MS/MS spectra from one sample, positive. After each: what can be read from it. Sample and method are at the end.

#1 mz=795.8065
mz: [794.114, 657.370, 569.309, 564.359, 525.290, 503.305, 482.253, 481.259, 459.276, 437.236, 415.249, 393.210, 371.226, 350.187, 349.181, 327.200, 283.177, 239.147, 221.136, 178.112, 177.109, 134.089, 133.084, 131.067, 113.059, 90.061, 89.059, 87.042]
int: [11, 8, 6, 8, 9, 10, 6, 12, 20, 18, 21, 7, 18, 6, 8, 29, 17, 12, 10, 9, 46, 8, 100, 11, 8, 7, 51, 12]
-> Fragments with one fitting formula: 89.059 C4H9O2+, 87.042 C4H7O2+. Commonly read as 89.059 (polyethylene glycol unit), though other structures fit. It comes off at 232 s.

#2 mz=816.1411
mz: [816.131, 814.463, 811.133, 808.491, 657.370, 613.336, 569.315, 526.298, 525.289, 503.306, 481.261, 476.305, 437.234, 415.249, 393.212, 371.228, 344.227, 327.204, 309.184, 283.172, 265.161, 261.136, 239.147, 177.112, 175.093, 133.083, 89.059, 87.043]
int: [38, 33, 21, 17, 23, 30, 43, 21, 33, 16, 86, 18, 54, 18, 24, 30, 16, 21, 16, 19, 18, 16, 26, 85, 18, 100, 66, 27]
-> Fragments with one fitting formula: 89.059 C4H9O2+, 87.043 C4H7O2+. Commonly read as 89.059 (polyethylene glycol unit), though other structures fit. It comes off at 233 s.

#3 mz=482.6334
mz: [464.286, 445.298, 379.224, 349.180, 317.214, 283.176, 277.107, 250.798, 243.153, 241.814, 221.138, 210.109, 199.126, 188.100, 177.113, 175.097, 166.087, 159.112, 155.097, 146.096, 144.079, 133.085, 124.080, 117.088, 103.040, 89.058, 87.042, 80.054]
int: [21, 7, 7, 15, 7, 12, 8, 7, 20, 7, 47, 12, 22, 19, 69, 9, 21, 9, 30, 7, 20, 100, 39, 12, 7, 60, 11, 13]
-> Fragments with one fitting formula: 89.058 C4H9O2+, 87.042 C4H7O2+. Commonly read as 89.058 (polyethylene glycol unit), though other structures fit. It comes off at 233 s.

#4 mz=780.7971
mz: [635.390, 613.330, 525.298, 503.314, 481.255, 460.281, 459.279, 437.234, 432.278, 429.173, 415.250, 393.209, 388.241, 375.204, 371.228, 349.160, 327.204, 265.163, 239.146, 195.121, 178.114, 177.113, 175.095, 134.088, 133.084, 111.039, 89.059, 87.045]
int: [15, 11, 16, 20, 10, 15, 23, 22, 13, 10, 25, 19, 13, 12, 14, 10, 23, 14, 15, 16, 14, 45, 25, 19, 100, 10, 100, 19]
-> Fragments with one fitting formula: 89.059 C4H9O2+, 87.045 C4H7O2+. Commonly read as 89.059 (polyethylene glycol unit), though other structures fit. It comes off at 233 s.

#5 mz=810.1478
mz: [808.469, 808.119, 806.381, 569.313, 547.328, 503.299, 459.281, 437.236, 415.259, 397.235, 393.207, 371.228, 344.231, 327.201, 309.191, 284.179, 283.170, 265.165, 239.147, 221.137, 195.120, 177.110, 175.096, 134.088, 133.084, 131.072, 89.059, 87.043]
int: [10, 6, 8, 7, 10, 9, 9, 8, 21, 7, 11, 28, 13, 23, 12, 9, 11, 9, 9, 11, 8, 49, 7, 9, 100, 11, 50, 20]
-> Fragments with one fitting formula: 89.059 C4H9O2+, 87.043 C4H7O2+. Commonly read as 89.059 (polyethylene glycol unit), though other structures fit. It comes off at 234 s.

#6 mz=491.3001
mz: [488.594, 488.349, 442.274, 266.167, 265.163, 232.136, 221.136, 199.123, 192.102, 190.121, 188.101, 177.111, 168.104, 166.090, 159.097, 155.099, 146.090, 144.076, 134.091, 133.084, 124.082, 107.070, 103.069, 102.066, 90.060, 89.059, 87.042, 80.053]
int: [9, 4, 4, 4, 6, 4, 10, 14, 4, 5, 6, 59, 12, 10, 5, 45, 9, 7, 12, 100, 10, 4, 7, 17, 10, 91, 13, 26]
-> Ion formula probably C28H43O7+. This scan alone may not settle the call. It comes off at 234 s.

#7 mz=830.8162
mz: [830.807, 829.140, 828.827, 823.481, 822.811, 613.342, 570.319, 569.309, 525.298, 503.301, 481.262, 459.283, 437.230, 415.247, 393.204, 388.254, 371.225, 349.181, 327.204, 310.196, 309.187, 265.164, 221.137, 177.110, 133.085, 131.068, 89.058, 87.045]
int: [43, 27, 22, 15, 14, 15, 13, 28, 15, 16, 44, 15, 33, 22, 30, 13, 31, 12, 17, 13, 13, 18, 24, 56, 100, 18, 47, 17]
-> Fragments with one fitting formula: 89.058 C4H9O2+, 87.045 C4H7O2+. Commonly read as 89.058 (polyethylene glycol unit), though other structures fit. It comes off at 234 s.

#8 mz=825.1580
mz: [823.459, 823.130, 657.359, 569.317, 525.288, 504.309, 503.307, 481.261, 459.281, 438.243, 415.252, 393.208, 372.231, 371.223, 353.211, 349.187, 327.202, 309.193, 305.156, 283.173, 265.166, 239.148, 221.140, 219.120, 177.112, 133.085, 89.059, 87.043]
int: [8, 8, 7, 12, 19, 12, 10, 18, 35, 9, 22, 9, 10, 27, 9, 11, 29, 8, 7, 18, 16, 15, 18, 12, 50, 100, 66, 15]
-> Fragments with one fitting formula: 89.059 C4H9O2+, 87.043 C4H7O2+. Commonly read as 89.059 (polyethylene glycol unit), though other structures fit. It comes off at 234 s.

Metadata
Source: Homo sapiens
Acquired on: maXis
Study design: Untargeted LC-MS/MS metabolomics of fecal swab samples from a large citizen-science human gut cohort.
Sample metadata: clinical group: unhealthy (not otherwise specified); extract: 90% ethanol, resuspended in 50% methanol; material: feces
Study: AmericanGut3K dataset
